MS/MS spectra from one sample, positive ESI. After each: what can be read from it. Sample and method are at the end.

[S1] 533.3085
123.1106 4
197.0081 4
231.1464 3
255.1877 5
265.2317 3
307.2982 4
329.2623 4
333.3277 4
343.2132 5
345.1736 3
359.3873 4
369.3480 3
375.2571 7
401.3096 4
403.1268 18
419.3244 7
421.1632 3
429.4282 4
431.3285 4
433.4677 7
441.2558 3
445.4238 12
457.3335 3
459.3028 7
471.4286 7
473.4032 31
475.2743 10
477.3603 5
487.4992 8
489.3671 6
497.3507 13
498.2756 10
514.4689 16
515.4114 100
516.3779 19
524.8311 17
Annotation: Ion formula probably C28H46NaO8+. This scan alone may not settle the call. Much of the strong signal is not assigned to this ion. Retention 446 s.

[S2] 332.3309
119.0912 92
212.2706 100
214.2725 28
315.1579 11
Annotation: Ion formula probably C23H42N+. This scan alone may not settle the call. Much of the strong signal is not assigned to this ion. Retention 448 s.

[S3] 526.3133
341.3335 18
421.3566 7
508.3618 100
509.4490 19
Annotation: Ion formula probably C24H49NO9P+. This scan alone may not settle the call. Much of the strong signal is not assigned to this ion. Retention 451 s.

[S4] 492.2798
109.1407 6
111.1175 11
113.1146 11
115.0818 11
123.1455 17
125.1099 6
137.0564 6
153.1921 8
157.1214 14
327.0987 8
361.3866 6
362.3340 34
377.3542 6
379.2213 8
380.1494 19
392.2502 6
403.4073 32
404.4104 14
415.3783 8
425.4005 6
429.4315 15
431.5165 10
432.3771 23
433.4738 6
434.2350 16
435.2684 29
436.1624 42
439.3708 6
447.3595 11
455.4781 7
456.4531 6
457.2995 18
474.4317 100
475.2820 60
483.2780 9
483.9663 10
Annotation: Ion formula C23H42NO10+; adduct and structure open. This scan alone may not settle the call. Much of the strong signal is not assigned to this ion. Retention 454 s.

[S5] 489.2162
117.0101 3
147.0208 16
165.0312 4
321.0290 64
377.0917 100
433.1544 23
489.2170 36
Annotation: Neutral losses: C4H8 to 433.1544. Candidate ion formulas, none certain: C23H39O7P2+ (score 0.39, explains 100%). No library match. Retention 454 s.

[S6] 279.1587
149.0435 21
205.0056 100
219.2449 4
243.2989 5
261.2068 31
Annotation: Ion formula C16H23O4+; adduct and structure open. This scan alone may not settle the call. Much of the strong signal is not assigned to this ion. Retention 458 s.

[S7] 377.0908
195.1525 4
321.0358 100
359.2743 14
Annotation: Likely calcium adduct ion: CaC17H21O7+. This scan alone may not settle the call. Retention 459 s.

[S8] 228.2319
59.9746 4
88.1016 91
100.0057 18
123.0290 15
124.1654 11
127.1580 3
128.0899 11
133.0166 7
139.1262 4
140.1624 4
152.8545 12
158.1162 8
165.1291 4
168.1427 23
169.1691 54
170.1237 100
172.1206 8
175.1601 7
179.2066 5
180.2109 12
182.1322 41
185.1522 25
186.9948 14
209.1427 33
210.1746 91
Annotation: Ion formula probably C14H30NO+. This scan alone may not settle the call. Much of the strong signal is not assigned to this ion. Retention 462 s.

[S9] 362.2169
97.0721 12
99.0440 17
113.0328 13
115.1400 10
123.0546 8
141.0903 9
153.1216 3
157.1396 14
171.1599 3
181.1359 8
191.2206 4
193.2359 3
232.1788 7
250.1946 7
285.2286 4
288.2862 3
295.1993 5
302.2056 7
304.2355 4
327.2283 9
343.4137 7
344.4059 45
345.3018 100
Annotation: Ion formula C17H32NO7+; adduct and structure open. This scan alone may not settle the call. Much of the strong signal is not assigned to this ion. Retention 465 s.

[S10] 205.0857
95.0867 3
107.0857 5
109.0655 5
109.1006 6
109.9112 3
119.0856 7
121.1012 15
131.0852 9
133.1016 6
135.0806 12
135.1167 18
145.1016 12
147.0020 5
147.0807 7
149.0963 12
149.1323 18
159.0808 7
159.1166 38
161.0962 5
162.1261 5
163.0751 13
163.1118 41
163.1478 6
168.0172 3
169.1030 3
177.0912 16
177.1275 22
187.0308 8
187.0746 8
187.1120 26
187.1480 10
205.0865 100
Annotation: Ion formula probably C12H13O3+. This scan alone may not settle the call. Retention 467 s.

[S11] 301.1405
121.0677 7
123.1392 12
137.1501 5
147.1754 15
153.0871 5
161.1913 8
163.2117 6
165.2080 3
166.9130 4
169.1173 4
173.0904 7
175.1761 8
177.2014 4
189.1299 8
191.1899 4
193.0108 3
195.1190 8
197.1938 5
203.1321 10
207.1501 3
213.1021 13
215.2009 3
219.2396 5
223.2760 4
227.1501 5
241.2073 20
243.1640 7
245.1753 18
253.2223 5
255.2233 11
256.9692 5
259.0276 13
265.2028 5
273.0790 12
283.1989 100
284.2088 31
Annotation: Ion formula C16H22NaO4+; adduct and structure open. This ion alone may not settle the call. Much of the strong signal is not assigned to this ion. Retention 469 s.

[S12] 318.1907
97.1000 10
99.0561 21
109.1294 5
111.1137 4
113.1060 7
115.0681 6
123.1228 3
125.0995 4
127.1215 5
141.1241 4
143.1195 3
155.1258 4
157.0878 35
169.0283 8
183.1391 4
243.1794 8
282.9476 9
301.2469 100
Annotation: Ion formula C15H28NO6+; adduct and structure open. This scan alone may not settle the call. Much of the strong signal is not assigned to this ion. Retention 472 s.

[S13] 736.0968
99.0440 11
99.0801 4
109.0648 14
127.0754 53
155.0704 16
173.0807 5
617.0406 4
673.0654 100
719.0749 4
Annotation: Fragments with one fitting formula: 155.0704 C8H11O3+, 127.0754 C7H11O2+, 109.0648 C7H9O+, 99.0440 C5H7O2+. Candidate ion formulas, none certain: C30H26NO21+ (score 0.41, explains 83%). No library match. Retention 477 s.

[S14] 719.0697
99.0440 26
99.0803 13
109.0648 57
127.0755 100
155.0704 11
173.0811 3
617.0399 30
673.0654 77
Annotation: Neutral losses: CH2O2 to 673.0654. Fragments with one fitting formula: 155.0704 C8H11O3+, 127.0755 C7H11O2+, 109.0648 C7H9O+, 99.0803 C6H11O+, 99.0440 C5H7O2+. Candidate ion formulas, none certain: C30H23O21+ (score 0.37, explains 100%); C28H24NaO21+ (score 0.36, explains 100%); C23H28O24P+ (score 0.12, explains 100%). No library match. Retention 479 s.

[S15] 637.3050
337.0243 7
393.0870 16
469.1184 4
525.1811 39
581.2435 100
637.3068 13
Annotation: Ion formula probably C33H51O8P2+. This ion alone may not settle the call. Retention 480 s.
Peak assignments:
  637.3068 C33H51O8P2+ (precursor)
  581.2435 C29H43O8P2+ loss of C4H8
  525.1811 C25H35O8P2+ loss of C8H16
  469.1184 C21H27O8P2+ loss of C12H24
  393.0870 C15H23O8P2+
  337.0243 C11H15O8P2+

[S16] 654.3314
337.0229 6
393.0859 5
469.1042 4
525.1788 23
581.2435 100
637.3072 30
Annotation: Ion formula probably C33H54NO8P2+. Retention 481 s.
Candidates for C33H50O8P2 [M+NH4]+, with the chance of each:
  CC(C)(C)c1ccc(OP2(=O)OCC3(CO2)COP(=O)(Oc2ccc(C(C)(C)C)cc2C(C)(C)C)OC3)c(C(C)(C)C)c1, p=0.33
  none of these, p=0.67
Peak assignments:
  637.3072 C33H51O8P2+ loss of NH3
  581.2435 C29H43O8P2+ loss of C4H11N
  525.1788 C25H35O8P2+ loss of C8H19N
  393.0859 C15H23O8P2+
  337.0229 C11H15O8P2+

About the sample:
Species: Homo sapiens
Acquired on: LTQ Orbitrap Velos
This injection: treatment: Ebola virus infection; extract: chloroform/methanol lipid phase (MPLEx); material: hepatocarcinoma cell line cells; time: 48 h; method: lipidomics LC-MS/MS positive mode, LTQ Orbitrap Velos
Project: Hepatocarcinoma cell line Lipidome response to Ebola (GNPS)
